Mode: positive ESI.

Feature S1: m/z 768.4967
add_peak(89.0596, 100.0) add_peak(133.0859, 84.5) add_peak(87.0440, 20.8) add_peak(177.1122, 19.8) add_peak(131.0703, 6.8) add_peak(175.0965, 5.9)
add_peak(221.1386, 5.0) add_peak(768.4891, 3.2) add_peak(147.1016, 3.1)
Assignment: Likely formula C34H70O17 ([M+NH4]+, ion C34H74NO17+). Likely class: Organooxygen compounds. Retention 5.3 min.
Structure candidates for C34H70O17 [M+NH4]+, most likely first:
  CCC(CO)(COCCOCCOCCOCCOCCOCCOCCO)COCCOCCOCCOCCOCCOCCOCCO (in silico) 7%
  CCC(COCCOCCOCCOCCO)(COCCOCCOCCOCCOCCO)COCCOCCOCCOCCOCCO (in silico) 4%
  something else 89%
Peak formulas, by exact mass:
  87.0440 = C4H7O2+
  89.0596 = C4H9O2+
  131.0703 = C6H11O3+
  175.0965 = C8H15O4+
  177.1122 = C8H17O4+
  221.1386 = C10H21O5+
  768.4891 = C34H74NO17+ precursor

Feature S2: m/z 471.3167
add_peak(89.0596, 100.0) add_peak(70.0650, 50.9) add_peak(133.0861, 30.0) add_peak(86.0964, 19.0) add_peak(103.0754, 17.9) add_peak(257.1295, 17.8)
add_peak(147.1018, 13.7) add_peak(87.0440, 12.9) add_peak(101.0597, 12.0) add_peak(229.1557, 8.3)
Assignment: Small ions: 147.1018 C7H15O3+, 103.0754 C5H11O2+, 101.0597 C5H9O2+, 89.0596 C4H9O2+, 87.0440 C4H7O2+, 86.0964 C5H12N+, 70.0650 C4H8N+. Retention 5.4 min.

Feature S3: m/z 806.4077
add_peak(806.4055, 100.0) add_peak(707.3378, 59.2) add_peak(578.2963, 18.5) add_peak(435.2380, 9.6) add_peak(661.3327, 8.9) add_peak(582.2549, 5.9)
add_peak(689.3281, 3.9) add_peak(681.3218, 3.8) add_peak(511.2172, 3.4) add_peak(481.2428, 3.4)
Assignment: Best ion formula, uncertain: C41H56N7O10+. A better scan would help confirm this. Retention 5.3 min.
Peak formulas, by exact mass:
  582.2549 = C29H36N5O8+
  689.3281 = C36H45N6O8+
  707.3378 = C36H47N6O9+ (C5H9NO lost)
  806.4055 = C41H56N7O10+ precursor

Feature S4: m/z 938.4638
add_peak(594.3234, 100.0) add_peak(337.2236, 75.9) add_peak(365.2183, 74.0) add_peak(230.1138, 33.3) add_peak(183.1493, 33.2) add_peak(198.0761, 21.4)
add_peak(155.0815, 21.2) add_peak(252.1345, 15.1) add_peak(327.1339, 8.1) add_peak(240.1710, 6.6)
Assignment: Likely formula C45H63N9O13 ([M+H]+, ion C45H64N9O13+). Retention 5.3 min.
Peak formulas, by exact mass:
  155.0815 = C7H11N2O2+
  183.1493 = C10H19N2O+
  198.0761 = C9H12NO4+
  230.1138 = C9H16N3O4+
  240.1710 = C12H22N3O2+
  252.1345 = C12H18N3O3+
  327.1339 = C18H19N2O4+

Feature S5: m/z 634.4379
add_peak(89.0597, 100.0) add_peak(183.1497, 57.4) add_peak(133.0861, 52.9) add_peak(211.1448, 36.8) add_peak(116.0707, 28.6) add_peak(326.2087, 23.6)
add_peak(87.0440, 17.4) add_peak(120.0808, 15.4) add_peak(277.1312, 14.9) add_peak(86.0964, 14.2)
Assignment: Best ion formula, uncertain: C29H64NO13+. Retention 5.4 min.
Peak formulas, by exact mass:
  86.0964 = C5H12N+
  87.0440 = C4H7O2+
  89.0597 = C4H9O2+
  116.0707 = C5H10NO2+
  120.0808 = C8H10N+
  277.1312 = C15H19NO4+•
  326.2087 = C18H30O5+•

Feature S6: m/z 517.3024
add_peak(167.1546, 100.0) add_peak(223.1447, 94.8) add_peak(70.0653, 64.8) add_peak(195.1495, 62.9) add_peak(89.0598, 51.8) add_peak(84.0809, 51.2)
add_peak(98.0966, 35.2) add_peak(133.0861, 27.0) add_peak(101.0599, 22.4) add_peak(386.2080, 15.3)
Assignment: Small ions: 167.1546 C10H19N2+, 101.0599 C5H9O2+, 98.0966 C6H12N+, 89.0598 C4H9O2+, 84.0809 C5H10N+, 70.0653 C4H8N+. Ranked ion formulas (unconfirmed): C27H41N4O6+ (100% of fragment height). Retention 5.4 min.

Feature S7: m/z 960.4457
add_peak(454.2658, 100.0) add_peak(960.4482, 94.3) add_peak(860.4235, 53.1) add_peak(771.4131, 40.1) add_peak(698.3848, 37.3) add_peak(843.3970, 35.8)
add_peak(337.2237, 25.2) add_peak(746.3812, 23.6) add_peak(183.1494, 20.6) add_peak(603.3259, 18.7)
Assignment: Likely formula C45H63N9O13 ([M+Na]+, ion C45H63N9NaO13+). This ion alone may not settle the call. Retention 5.3 min.
Peak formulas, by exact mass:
  183.1494 = C10H19N2O+
  337.2237 = C17H29N4O3+
  843.3970 = C38H58N7NaO13+•
  960.4482 = C45H63N9NaO13+ precursor

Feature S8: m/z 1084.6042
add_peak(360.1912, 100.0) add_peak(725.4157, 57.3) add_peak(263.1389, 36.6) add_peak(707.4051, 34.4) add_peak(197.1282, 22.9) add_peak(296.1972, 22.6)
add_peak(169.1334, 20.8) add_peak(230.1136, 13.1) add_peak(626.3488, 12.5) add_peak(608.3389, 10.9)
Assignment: [M+H]+ of C52H81N11O14; a weak lead is CC(C)C(NC(=O)C(NC(=O)C1CCCN1C(=O)C(NC(=O)C(CCC(N)=O)NC(=O)C(N)C(C)O)C(C)O)C(C)C)C(=O)NC(C(=O)N1CCCC1C(=O)N1CCCC1C(=O)NC(Cc1ccccc1)C(=O)O)C(C)C or something close to it. Likely class: Carboxylic acids and derivatives. Retention 5.4 min.
Structure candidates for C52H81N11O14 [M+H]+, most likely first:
  CC(C)C(NC(=O)C(NC(=O)C1CCCN1C(=O)C(NC(=O)C(CCC(N)=O)NC(=O)C(N)C(C)O)C(C)O)C(C)C)C(=O)NC(C(=O)N1CCCC1C(=O)N1CCCC1C(=O)NC(Cc1ccccc1)C(=O)O)C(C)C 15%
  something else 85%
Peak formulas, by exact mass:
  169.1334 = C9H17N2O+
  197.1282 = C10H17N2O2+
  230.1136 = C9H16N3O4+
  263.1389 = C14H19N2O3+
  296.1972 = C15H26N3O3+
  360.1912 = C19H26N3O4+

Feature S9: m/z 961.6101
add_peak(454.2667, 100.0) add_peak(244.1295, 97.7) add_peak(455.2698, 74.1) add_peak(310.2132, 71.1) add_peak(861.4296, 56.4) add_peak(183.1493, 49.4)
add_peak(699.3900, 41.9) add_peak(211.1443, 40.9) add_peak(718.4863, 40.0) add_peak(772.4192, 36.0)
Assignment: No annotation. Retention 5.4 min.

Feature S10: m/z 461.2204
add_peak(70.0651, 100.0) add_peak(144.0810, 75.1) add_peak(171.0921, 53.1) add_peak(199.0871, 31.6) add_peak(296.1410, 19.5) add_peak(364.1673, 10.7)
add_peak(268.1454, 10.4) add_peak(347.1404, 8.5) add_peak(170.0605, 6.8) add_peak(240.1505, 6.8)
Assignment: Small ions: 171.0921 C11H11N2+, 144.0810 C10H10N+, 70.0651 C4H8N+. Retention 5.3 min.

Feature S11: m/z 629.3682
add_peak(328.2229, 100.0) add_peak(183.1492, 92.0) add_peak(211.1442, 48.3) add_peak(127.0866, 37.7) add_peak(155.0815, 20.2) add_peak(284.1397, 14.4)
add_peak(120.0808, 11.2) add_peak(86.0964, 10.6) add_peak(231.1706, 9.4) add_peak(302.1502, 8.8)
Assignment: [M+H]+ of C32H48N6O7; a weak lead is CCC(C)C(NC(=O)C1CCCN1C(=O)C(Cc1ccccc1)NC(=O)C1CCCN1C(=O)CN)C(=O)NC(C(=O)O)C(C)C or something close to it. Likely class: Polypeptides. Retention 5.3 min.
Structure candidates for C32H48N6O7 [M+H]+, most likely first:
  CCC(C)C(NC(=O)C1CCCN1C(=O)C(Cc1ccccc1)NC(=O)C1CCCN1C(=O)CN)C(=O)NC(C(=O)O)C(C)C 42%
  CC(C)CC(NC(=O)C1CCCN1C(=O)C(Cc1ccccc1)NC(=O)C1CCCN1C(=O)CN)C(=O)NC(C(=O)O)C(C)C (in silico) 7%
  something else 51%
Peak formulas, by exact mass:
  86.0964 = C5H12N+
  120.0808 = C8H10N+
  127.0866 = C6H11N2O+
  155.0815 = C7H11N2O2+
  183.1492 = C10H19N2O+
  211.1442 = C11H19N2O2+
  231.1706 = C11H23N2O3+
  284.1397 = C16H18N3O2+
  302.1502 = C16H20N3O3+
  328.2229 = C16H30N3O4+

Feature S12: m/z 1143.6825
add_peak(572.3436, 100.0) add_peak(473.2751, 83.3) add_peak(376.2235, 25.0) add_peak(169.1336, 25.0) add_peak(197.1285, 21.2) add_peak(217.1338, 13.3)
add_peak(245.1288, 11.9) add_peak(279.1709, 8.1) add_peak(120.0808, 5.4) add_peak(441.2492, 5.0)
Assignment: Ion formula C60H91N10O12+; adduct and structure open. Likely class: Polypeptides. Retention 5.3 min.
Peak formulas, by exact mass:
  120.0808 = C8H10N+
  169.1336 = C9H17N2O+
  197.1285 = C10H17N2O2+
  217.1338 = C13H17N2O+
  245.1288 = C14H17N2O2+
  279.1709 = C15H23N2O3+

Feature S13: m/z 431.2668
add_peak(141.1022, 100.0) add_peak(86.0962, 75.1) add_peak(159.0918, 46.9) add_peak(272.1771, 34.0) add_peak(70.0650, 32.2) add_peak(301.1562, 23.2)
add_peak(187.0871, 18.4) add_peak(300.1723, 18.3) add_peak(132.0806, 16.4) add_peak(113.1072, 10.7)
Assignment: Likely formula C23H34N4O4 ([M+H]+, ion C23H35N4O4+). Retention 5.3 min.
Structure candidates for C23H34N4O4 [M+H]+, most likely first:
  CCC(C)C(N)C(=O)NC(Cc1c[nH]c2ccccc12)C(=O)NC(C(=O)O)C(C)CC 6%
  CCC(C)C(NC(=O)C(Cc1c[nH]c2ccccc12)NC(=O)C(N)CC(C)C)C(=O)O 4%
  something else 90%
Peak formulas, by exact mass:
  70.0650 = C4H8N+
  86.0962 = C5H12N+
  113.1072 = C6H13N2+
  132.0806 = C9H10N+
  141.1022 = C7H13N2O+
  159.0918 = C10H11N2+
  187.0871 = C11H11N2O+
  272.1771 = C18H24O2+•
  300.1723 = C19H24O3+•

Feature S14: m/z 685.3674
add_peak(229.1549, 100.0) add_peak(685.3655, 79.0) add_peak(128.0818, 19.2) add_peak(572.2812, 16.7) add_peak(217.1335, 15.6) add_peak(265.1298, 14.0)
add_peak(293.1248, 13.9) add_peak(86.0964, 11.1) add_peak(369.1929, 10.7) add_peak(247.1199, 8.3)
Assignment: Small ions: 128.0818 C5H10N3O+, 86.0964 C5H12N+. Retention 5.4 min.

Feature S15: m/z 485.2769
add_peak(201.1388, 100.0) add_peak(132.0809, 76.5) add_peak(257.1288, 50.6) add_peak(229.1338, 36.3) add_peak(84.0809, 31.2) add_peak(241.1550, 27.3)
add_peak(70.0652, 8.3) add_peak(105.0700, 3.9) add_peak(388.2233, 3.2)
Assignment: Likely formula C26H36N4O5 ([M+H]+, ion C26H37N4O5+). Likely class: Carboxylic acids and derivatives. Retention 5.3 min.
Peak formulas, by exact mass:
  70.0652 = C4H8N+
  84.0809 = C5H10N+
  132.0809 = C9H10N+
  201.1388 = C13H17N2+
  229.1338 = C14H17N2O+
  241.1550 = C12H21N2O3+
  257.1288 = C15H17N2O2+

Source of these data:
Species: Escherichia coli
Mass spectrometer: Orbitrap ID-X
Sample: extract: XAD resin; method: Orbitrap ID-X LC-MS/MS
Data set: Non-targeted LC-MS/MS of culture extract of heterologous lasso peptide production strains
Keywords: Lasso Peptides, Heterologous Production, Natural Products
